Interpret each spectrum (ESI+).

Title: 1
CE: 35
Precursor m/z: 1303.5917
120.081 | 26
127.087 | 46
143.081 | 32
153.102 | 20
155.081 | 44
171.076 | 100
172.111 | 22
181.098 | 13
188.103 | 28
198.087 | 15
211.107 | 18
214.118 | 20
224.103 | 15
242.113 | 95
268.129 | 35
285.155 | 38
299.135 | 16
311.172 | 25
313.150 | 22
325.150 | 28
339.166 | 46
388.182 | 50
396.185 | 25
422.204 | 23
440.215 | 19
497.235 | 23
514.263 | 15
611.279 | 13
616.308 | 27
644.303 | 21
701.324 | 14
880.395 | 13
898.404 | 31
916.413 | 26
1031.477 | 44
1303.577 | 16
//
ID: Low-mass fragments fit 171.076 C7H11N2O3+, 155.081 C7H11N2O2+, 153.102 C8H13N2O+, 143.081 C6H11N2O2+, 127.087 C6H11N2O+, 120.081 C8H10N+. Often a marker: 120.081 (phenylalanine immonium); isomers are possible.

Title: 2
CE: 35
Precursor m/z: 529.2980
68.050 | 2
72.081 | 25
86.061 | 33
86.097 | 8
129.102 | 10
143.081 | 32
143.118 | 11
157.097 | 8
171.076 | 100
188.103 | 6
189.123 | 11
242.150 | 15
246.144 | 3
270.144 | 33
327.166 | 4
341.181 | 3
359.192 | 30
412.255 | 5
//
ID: Likely formula C23H40N6O8 ([M+H]+, ion C23H41N6O8+). Likely class: Carboxylic acids and derivatives. (p = 0.90).
Fragment ions: 412.255 C19H34N5O5+; 270.144 C12H20N3O4+; 242.150 C11H20N3O3+; 189.123 C8H17N2O3+; 188.103 C7H14N3O3+; 171.076 C7H11N2O3+; 157.097 C7H13N2O2+; 143.118 C7H15N2O+; 143.081 C6H11N2O2+; 129.102 C6H13N2O+; 86.097 C5H12N+; 86.061 C4H8NO+; 72.081 C4H10N+

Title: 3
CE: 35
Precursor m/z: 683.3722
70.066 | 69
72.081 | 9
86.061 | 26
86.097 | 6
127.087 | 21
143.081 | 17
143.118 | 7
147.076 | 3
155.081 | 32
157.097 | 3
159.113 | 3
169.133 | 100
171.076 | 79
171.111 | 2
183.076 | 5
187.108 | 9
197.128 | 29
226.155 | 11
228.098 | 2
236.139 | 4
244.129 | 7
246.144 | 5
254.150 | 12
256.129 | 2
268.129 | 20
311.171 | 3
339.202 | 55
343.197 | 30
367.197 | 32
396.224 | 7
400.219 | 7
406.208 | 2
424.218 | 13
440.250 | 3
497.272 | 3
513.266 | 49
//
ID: Tentative composition C30H51N8O10+. (p = 0.63).
Fragment ions: 513.266 C22H37N6O8+; 424.218 C18H34NO10+; 268.129 C12H18N3O4+; 254.150 C12H20N3O3+; 246.144 C10H20N3O4+; 244.129 C10H18N3O4+; 226.155 C11H20N3O2+; 197.128 C10H17N2O2+; 187.108 C8H15N2O3+; 183.076 C8H11N2O3+; 171.076 C7H11N2O3+; 169.133 C9H17N2O+; 155.081 C7H11N2O2+; 143.118 C7H15N2O+; 143.081 C6H11N2O2+; 127.087 C6H11N2O+; 86.097 C5H12N+; 86.061 C4H8NO+; 72.081 C4H10N+; 70.066 C4H8N+

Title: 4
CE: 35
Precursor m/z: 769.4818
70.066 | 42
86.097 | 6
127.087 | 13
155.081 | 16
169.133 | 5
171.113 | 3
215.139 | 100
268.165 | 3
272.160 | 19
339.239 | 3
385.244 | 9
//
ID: Tentative composition C36H65N8O10+. (p = 0.77).
Fragment ions: 272.160 C12H22N3O4+; 215.139 C10H19N2O3+; 169.133 C9H17N2O+; 155.081 C7H11N2O2+; 127.087 C6H11N2O+; 86.097 C5H12N+; 70.066 C4H8N+
Possible structures for C18H32N4O5 [2M+H]+ (probability): CC(C)CC(N)C(=O)NCC(=O)N1CCCC1C(=O)NC(C(=O)O)C(C)C (in silico) (0.15); other (0.85)

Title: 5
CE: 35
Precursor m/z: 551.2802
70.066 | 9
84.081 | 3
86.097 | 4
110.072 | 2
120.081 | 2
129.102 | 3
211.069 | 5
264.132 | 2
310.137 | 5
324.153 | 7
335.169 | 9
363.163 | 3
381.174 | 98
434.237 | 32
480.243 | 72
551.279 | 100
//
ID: Likely formula C23H40N6O8 ([M+Na]+, ion C23H40N6NaO8+). (p = 0.82).
Fragment ions: 551.279 precursor; 480.243 C20H35N5NaO7+; 434.237 C19H33N5NaO5+; 324.153 C13H23N3NaO5+; 310.137 C12H21N3NaO5+; 211.069 C7H12N2NaO4+; 86.097 C5H12N+; 70.066 C4H8N+

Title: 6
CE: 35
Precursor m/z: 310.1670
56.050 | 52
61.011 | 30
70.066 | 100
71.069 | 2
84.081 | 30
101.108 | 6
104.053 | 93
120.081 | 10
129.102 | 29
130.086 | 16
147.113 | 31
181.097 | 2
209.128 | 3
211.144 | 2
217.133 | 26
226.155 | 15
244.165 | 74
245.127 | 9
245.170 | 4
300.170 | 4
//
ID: Low-mass fragments fit 130.086 C6H12NO2+, 129.102 C6H13N2O+, 120.081 C8H10N+, 101.108 C5H13N2+, 84.081 C5H10N+. Often a marker: 84.081 (lysine or pipecolate immonium); isomers are possible.

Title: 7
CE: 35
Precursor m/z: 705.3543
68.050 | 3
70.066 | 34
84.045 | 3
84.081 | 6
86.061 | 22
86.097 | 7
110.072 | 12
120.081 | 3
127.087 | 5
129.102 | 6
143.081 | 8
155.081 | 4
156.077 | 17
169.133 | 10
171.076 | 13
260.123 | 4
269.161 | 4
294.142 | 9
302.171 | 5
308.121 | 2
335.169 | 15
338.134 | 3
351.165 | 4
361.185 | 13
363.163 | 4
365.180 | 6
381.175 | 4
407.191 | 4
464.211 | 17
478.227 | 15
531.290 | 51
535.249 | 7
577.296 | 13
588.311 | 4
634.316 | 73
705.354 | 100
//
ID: Low-mass fragments fit 171.076 C7H11N2O3+, 169.133 C9H17N2O+, 156.077 C6H10N3O2+, 143.081 C6H11N2O2+, 129.102 C6H13N2O+, 127.087 C6H11N2O+, 110.072 C5H8N3+, 86.097 C5H12N+, 86.061 C4H8NO+, 84.081 C5H10N+. Often a marker: 110.072 (histidine immonium); isomers are possible.

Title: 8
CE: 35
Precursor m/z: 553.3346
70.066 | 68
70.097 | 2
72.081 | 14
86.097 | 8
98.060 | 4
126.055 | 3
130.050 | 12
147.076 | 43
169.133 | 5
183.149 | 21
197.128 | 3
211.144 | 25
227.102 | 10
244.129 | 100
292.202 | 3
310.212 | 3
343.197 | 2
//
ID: Tentatively CC(C)CC(N)C(=O)N1CCCC1C(=O)NC(C(=O)N1CCCC1C(=O)NC(CCC(N)=O)C(=O)O)C(C)C or a related isomer (C26H44N6O7, [M+H]+). (p = 0.55).
Fragment ions: 244.129 C10H18N3O4+; 227.102 C10H15N2O4+; 211.144 C11H19N2O2+; 183.149 C10H19N2O+; 169.133 C9H17N2O+; 147.076 C5H11N2O3+; 130.050 C5H8NO3+; 98.060 C5H8NO+; 86.097 C5H12N+; 72.081 C4H10N+; 70.066 C4H8N+
Possible structures for C26H44N6O7 [M+H]+ (probability): CC(C)CC(N)C(=O)N1CCCC1C(=O)NC(C(=O)N1CCCC1C(=O)NC(CCC(N)=O)C(=O)O)C(C)C (0.55); other (0.45)

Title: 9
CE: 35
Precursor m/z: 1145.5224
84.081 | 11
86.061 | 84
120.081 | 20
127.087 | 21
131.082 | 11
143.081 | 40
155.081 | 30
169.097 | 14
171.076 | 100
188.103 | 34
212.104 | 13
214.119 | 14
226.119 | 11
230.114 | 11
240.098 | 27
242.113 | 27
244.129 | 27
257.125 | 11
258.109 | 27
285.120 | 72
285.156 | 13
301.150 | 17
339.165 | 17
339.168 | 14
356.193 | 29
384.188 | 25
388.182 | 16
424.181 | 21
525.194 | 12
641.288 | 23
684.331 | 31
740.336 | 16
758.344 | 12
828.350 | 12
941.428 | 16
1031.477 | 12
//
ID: Low-mass fragments fit 171.076 C7H11N2O3+, 169.097 C8H13N2O2+, 155.081 C7H11N2O2+, 143.081 C6H11N2O2+, 131.082 C5H11N2O2+, 127.087 C6H11N2O+, 120.081 C8H10N+, 86.061 C4H8NO+. Often a marker: 120.081 (phenylalanine immonium); isomers are possible.

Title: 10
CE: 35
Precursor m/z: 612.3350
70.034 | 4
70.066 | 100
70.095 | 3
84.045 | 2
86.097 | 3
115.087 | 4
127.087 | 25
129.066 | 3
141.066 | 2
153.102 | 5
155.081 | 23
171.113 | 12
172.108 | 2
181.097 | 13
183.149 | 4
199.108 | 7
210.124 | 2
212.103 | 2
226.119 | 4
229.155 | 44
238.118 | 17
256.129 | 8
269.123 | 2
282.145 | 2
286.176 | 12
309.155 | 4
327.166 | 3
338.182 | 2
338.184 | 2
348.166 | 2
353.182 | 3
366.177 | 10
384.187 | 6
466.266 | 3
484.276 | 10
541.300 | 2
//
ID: Tentative composition C27H46N7O9+. (p = 0.77).
Fragment ions: 484.276 C22H38N5O7+; 384.187 C16H26N5O6+; 286.176 C13H24N3O4+; 256.129 C11H18N3O4+; 238.118 C11H16N3O3+; 229.155 C11H21N2O3+; 199.108 C9H15N2O3+; 181.097 C9H13N2O2+; 171.113 C8H15N2O2+; 155.081 C7H11N2O2+; 153.102 C8H13N2O+; 127.087 C6H11N2O+; 70.066 C4H8N+

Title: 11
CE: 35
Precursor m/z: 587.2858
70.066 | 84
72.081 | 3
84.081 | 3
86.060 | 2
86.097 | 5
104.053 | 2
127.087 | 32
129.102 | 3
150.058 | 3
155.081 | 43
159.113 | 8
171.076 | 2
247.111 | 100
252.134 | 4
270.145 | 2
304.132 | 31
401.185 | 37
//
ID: Likely formula C25H42N6O8S ([M+H]+, ion C25H43N6O8S+). (p = 0.84).
Fragment ions: 401.185 C22H27NO6+•; 252.134 C12H18N3O3+; 159.113 C7H15N2O2+; 155.081 C7H11N2O2+; 127.087 C6H11N2O+; 86.097 C5H12N+; 70.066 C4H8N+

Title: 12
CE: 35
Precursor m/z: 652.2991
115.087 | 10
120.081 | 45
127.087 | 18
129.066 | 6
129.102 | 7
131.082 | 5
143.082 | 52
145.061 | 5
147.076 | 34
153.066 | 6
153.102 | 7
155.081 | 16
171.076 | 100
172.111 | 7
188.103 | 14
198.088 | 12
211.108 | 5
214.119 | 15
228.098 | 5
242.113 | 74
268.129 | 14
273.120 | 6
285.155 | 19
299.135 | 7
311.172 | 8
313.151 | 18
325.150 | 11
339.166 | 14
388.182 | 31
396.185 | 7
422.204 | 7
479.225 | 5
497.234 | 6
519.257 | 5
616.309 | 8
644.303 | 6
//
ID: Low-mass fragments fit 171.076 C7H11N2O3+, 155.081 C7H11N2O2+, 153.102 C8H13N2O+, 153.066 C7H9N2O2+, 147.076 C5H11N2O3+, 145.061 C5H9N2O3+, 143.082 C6H11N2O2+, 131.082 C5H11N2O2+, 129.102 C6H13N2O+, 129.066 C5H9N2O2+, 127.087 C6H11N2O+, 120.081 C8H10N+, 115.087 C5H11N2O+. Often a marker: 120.081 (phenylalanine immonium); isomers are possible.

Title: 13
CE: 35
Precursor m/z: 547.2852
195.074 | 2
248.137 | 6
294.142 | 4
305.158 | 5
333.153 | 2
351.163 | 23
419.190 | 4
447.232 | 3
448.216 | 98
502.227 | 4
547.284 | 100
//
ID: Likely formula C24H40N6O7 ([M+Na]+, ion C24H40N6NaO7+).

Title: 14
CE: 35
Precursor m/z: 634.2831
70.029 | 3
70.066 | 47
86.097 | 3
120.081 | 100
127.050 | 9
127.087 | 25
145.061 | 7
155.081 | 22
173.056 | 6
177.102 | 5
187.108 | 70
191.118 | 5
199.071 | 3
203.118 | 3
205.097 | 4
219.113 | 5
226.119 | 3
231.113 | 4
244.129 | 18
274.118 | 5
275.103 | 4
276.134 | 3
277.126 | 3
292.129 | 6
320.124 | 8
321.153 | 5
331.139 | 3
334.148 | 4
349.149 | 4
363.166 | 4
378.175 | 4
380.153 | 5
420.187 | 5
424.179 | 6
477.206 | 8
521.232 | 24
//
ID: Low-mass fragments fit 173.056 C6H9N2O4+, 155.081 C7H11N2O2+, 145.061 C5H9N2O3+, 127.087 C6H11N2O+, 127.050 C5H7N2O2+, 120.081 C8H10N+. Often a marker: 120.081 (phenylalanine immonium); isomers are possible.

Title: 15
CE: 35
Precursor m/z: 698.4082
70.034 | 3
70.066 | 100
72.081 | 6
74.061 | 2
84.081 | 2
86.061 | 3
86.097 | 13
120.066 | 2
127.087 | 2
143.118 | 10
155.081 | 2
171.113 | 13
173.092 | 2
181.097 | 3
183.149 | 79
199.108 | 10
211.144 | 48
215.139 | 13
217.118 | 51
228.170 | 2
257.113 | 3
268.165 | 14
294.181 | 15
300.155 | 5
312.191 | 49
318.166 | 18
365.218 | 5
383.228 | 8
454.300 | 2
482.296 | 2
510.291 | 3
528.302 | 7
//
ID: Likely formula C32H55N7O10 ([M+H]+, ion C32H56N7O10+). (p = 0.84).
Fragment ions: 528.302 C24H42N5O8+; 383.228 C17H35O9+; 318.166 C13H24N3O6+; 312.191 C15H26N3O4+; 300.155 C13H22N3O5+; 294.181 C15H24N3O3+; 268.165 C13H22N3O3+; 217.118 C9H17N2O4+; 215.139 C10H19N2O3+; 211.144 C11H19N2O2+; 199.108 C9H15N2O3+; 183.149 C10H19N2O+; 171.113 C8H15N2O2+; 143.118 C7H15N2O+; 86.097 C5H12N+; 72.081 C4H10N+; 70.066 C4H8N+

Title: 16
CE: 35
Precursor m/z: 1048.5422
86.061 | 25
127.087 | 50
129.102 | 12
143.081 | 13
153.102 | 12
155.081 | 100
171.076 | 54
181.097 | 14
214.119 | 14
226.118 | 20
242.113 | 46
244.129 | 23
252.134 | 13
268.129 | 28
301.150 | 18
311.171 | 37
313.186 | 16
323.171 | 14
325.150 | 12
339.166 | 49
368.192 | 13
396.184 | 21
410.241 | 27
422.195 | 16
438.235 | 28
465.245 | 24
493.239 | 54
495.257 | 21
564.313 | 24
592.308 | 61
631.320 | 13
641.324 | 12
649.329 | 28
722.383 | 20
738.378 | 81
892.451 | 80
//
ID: Low-mass fragments fit 171.076 C7H11N2O3+, 155.081 C7H11N2O2+, 153.102 C8H13N2O+, 143.081 C6H11N2O2+, 129.102 C6H13N2O+, 127.087 C6H11N2O+, 86.061 C4H8NO+.
